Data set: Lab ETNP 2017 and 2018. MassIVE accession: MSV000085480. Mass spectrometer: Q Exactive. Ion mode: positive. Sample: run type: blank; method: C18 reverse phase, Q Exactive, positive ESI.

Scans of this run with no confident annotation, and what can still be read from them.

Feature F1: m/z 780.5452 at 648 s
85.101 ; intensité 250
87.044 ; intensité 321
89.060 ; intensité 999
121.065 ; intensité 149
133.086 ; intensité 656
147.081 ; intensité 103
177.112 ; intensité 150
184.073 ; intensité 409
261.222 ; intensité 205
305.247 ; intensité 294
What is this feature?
Low-mass fragments fit 133.086 C6H13O3+, 121.065 C8H9O+, 89.060 C4H9O2+, 87.044 C4H7O2+, 85.101 C6H13+. No formula scored well. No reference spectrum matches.

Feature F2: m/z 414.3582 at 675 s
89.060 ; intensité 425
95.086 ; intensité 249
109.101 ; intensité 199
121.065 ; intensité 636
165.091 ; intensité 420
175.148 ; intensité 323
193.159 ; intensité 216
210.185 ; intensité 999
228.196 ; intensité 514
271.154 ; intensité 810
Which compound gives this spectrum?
Tentative composition C24H48NO4+.
Assigned peaks: 95.086 = C7H11+ | 109.101 = C8H13+ | 121.065 = C8H9O+ | 165.091 = C10H13O2+ | 175.148 = C13H19+ | 193.159 = C13H21O+ | 210.185 = C13H24NO+ | 228.196 = C13H26NO2+

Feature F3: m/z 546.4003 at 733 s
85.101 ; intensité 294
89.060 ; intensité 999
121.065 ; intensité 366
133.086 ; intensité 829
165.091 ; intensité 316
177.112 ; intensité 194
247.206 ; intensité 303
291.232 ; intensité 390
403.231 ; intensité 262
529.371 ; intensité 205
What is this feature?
[M+NH4]+ of C29H52O8; a weak lead is CCCCCCCCCc1ccc(OCCOCCOCCOCCOCCOCCOCCO)cc1 or something close to it. Class: Benzene and substituted derivatives.
Possible structures for C29H52O8 [M+NH4]+ (probability): 22% CCCCCCCCCc1ccc(OCCOCCOCCOCCOCCOCCOCCO)cc1 | 18% CCCCCCC(C)(C)c1ccc(OCCOCCOCCOCCOCCOCCOCCO)cc1 | 60% none of these
Assigned peaks: 85.101 = C6H13+ | 121.065 = C8H9O+ | 165.091 = C10H13O2+ | 247.206 = C17H27O+ | 291.232 = C19H31O2+ | 403.231 = C20H35O8+

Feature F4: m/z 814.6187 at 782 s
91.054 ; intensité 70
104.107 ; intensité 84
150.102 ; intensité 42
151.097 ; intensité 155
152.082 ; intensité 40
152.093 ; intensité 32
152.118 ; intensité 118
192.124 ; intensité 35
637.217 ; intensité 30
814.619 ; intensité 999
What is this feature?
Low-mass fragments fit 152.118 C8H14N3+, 152.093 C6H10N5+, 152.082 C7H10N3O+, 150.102 C8H12N3+, 104.107 C5H14NO+, 91.054 C7H7+. No formula scored well. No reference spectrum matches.
